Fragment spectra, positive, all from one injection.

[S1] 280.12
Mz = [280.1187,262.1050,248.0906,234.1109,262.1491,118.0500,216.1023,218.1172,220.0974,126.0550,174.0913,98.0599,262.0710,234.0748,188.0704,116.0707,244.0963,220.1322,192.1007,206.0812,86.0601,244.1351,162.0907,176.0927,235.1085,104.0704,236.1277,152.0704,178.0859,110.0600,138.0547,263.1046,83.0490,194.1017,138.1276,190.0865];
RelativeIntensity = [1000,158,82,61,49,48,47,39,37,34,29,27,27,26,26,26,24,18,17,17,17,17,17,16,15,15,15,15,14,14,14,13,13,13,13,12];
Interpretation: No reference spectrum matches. Formula: undetermined. Low-mass fragments fit 162.0907 C10H12NO+, 138.1276 C9H16N+, 126.0550 C6H8NO2+, 118.0500 C4H8NO3+, 116.0707 C5H10NO2+, 110.0600 C6H8NO+, 104.0704 C4H10NO2+, 98.0599 C5H8NO+, 86.0601 C4H8NO+, 83.0490 C5H7O+. Eluted at 1.0 min.

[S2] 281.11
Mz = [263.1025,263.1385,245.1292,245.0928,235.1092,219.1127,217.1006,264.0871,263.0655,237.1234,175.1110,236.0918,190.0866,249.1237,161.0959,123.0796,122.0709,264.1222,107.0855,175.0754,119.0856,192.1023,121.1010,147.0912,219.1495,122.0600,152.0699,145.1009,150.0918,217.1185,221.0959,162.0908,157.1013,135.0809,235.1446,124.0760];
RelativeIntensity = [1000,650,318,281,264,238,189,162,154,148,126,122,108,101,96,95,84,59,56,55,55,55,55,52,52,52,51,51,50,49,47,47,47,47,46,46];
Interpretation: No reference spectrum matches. Formula: undetermined. Low-mass fragments fit 122.0709 C6H8N3+, 122.0600 C7H8NO+. Eluted at 1.1 min.

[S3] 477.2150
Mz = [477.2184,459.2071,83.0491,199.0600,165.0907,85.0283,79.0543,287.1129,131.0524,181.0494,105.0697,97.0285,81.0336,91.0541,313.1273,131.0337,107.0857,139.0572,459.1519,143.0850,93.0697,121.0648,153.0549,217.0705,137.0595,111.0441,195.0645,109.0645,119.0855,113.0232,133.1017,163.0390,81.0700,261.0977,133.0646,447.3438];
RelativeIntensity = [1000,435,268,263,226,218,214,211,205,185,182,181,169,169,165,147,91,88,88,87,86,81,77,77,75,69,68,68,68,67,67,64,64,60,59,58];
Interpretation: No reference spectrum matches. Formula: undetermined. Low-mass fragments fit 153.0549 C8H9O3+, 143.0850 C11H11+, 131.0337 C5H7O4+, 121.0648 C8H9O+, 119.0855 C9H11+, 113.0232 C5H5O3+, 111.0441 C6H7O2+, 109.0645 C7H9O+, 107.0857 C8H11+, 105.0697 C8H9+, 97.0285 C5H5O2+, 93.0697 C7H9+, 91.0541 C7H7+, 85.0283 C4H5O2+, 83.0491 C5H7O+, 81.0700 C6H9+, 81.0336 C5H5O+, 79.0543 C6H7+. Possible markers: 91.0541 (benzyl or tropylium). Eluted at 0.9 min.

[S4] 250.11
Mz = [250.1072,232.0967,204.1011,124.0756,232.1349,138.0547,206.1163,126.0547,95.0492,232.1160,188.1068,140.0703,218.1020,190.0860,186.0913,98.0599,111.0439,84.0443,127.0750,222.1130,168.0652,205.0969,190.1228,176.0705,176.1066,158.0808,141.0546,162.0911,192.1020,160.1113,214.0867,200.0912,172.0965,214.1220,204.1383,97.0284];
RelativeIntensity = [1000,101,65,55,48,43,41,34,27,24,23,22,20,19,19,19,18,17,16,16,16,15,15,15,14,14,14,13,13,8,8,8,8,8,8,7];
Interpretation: Likely calcium adduct ion: CaC10H18N4O+. (p = 0.53). Eluted at 1.0 min.

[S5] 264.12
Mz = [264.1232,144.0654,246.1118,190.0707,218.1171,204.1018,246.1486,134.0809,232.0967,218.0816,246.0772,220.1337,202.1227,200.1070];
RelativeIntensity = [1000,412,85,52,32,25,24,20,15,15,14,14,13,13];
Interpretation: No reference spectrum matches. Formula: undetermined. Low-mass fragments fit 144.0654 C6H10NO3+. Eluted at 1.1 min.

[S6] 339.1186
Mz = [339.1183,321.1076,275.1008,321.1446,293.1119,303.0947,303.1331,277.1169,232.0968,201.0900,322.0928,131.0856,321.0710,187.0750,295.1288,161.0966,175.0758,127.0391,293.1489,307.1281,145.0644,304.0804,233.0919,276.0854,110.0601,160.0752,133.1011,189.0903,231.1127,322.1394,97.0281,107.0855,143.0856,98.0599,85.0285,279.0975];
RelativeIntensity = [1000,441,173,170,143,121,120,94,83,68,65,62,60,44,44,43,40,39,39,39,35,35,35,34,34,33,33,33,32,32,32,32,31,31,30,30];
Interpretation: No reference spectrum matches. Formula: undetermined. Low-mass fragments fit 143.0856 C11H11+, 131.0856 C10H11+, 127.0391 C6H7O3+, 110.0601 C6H8NO+, 107.0855 C8H11+, 98.0599 C5H8NO+, 97.0281 C5H5O2+, 85.0285 C4H5O2+. Eluted at 1.0 min.

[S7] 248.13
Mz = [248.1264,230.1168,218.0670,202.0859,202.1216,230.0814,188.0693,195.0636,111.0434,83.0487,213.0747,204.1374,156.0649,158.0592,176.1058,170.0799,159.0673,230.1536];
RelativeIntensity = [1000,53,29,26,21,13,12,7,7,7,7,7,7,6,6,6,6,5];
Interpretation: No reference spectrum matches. Formula: undetermined. Low-mass fragments fit 83.0487 C5H7O+. Eluted at 1.0 min.

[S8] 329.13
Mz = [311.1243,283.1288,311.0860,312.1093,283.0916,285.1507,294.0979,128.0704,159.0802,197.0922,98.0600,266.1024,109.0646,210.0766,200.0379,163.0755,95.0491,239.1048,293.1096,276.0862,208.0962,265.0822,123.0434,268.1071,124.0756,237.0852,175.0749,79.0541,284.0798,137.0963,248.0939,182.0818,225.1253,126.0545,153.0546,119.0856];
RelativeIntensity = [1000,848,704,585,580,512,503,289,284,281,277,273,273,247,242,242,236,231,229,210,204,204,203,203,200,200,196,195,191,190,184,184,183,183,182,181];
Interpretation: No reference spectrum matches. Formula: undetermined. Low-mass fragments fit 137.0963 C9H13O+, 128.0704 C6H10NO2+, 126.0545 C6H8NO2+, 124.0756 C7H10NO+, 123.0434 C7H7O2+, 119.0856 C9H11+, 109.0646 C7H9O+, 98.0600 C5H8NO+, 95.0491 C6H7O+, 79.0541 C6H7+. Eluted at 1.0 min.

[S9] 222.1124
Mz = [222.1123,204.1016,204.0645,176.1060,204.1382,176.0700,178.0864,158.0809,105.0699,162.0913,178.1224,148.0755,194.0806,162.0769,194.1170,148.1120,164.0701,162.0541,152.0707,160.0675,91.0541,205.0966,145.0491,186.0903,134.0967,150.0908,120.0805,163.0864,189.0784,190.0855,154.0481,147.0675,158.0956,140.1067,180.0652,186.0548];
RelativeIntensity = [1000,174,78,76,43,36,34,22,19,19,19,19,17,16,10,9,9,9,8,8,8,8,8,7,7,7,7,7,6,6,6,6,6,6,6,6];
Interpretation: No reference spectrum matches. Formula: undetermined. Low-mass fragments fit 148.1120 C10H14N+, 105.0699 C8H9+. Eluted at 1.1 min.

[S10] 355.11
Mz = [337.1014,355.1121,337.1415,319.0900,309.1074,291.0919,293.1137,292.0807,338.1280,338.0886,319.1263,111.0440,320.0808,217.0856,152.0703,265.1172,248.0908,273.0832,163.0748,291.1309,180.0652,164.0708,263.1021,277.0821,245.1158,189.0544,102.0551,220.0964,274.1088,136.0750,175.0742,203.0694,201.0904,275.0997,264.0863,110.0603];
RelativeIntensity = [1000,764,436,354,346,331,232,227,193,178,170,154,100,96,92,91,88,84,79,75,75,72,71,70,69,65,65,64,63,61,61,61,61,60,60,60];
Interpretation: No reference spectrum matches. Formula: undetermined. Low-mass fragments fit 152.0703 C8H10NO2+, 111.0440 C6H7O2+, 110.0603 C6H8NO+, 102.0551 C4H8NO2+. Eluted at 1.0 min.

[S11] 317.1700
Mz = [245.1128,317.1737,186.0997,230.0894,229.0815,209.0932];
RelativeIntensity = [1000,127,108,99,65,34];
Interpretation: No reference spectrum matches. Formula: undetermined. Eluted at 1.1 min.

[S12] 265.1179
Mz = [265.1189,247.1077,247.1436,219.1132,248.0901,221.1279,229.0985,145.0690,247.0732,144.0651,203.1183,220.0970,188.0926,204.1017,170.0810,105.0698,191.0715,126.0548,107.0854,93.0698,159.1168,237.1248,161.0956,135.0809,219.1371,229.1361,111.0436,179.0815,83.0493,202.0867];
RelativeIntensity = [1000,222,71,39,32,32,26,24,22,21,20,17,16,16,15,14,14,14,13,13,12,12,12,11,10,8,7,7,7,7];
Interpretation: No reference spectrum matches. Formula: undetermined. Low-mass fragments fit 170.0810 C8H12NO3+, 144.0651 C6H10NO3+, 126.0548 C6H8NO2+, 107.0854 C8H11+, 105.0698 C8H9+, 93.0698 C7H9+. Eluted at 1.1 min.

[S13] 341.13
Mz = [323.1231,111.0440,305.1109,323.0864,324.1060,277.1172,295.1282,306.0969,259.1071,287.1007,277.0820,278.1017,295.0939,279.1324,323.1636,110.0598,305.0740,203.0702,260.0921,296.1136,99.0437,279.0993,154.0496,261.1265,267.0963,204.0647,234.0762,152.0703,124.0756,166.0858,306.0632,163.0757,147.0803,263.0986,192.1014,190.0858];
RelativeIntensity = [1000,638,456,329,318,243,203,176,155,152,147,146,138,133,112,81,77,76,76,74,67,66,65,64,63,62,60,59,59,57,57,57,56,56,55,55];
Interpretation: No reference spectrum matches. Formula: undetermined. Low-mass fragments fit 154.0496 C7H8NO3+, 152.0703 C8H10NO2+, 124.0756 C7H10NO+, 111.0440 C6H7O2+, 110.0598 C6H8NO+, 99.0437 C5H7O2+. Eluted at 1.1 min.

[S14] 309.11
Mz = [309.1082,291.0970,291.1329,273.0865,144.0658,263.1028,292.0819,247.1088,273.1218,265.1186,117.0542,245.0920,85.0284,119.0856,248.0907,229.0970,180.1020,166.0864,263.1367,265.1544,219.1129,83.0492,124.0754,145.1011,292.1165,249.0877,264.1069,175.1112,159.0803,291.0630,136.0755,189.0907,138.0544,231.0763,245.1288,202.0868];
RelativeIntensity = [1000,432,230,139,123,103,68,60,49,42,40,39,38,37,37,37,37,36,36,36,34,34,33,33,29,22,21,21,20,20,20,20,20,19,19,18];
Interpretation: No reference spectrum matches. Formula: undetermined. Low-mass fragments fit 166.0864 C9H12NO2+, 144.0658 C6H10NO3+, 124.0754 C7H10NO+, 119.0856 C9H11+, 117.0542 C5H9O3+, 85.0284 C4H5O2+, 83.0492 C5H7O+. Eluted at 1.0 min.

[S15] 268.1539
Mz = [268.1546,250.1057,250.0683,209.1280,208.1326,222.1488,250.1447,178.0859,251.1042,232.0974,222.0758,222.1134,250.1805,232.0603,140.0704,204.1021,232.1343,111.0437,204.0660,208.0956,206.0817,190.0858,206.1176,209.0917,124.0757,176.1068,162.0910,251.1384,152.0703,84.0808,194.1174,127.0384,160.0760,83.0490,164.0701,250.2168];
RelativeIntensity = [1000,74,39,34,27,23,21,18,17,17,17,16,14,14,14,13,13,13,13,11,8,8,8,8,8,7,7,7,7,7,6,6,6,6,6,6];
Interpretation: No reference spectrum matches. Formula: undetermined. Low-mass fragments fit 152.0703 C8H10NO2+, 140.0704 C7H10NO2+, 127.0384 C6H7O3+, 124.0757 C7H10NO+, 111.0437 C6H7O2+, 84.0808 C5H10N+, 83.0490 C5H7O+. Eluted at 1.0 min.

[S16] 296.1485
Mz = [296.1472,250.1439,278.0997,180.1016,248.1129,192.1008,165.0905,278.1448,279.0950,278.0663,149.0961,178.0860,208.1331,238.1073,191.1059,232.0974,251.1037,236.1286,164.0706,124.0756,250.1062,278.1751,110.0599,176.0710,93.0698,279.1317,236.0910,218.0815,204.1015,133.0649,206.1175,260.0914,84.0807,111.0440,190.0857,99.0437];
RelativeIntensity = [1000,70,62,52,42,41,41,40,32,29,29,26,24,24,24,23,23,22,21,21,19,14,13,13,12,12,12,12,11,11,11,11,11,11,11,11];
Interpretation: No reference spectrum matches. Formula: undetermined. Low-mass fragments fit 149.0961 C10H13O+, 124.0756 C7H10NO+, 111.0440 C6H7O2+, 110.0599 C6H8NO+, 99.0437 C5H7O2+, 93.0698 C7H9+, 84.0807 C5H10N+. Possible markers: 84.0807 (lysine or pipecolate immonium). Eluted at 0.9 min.
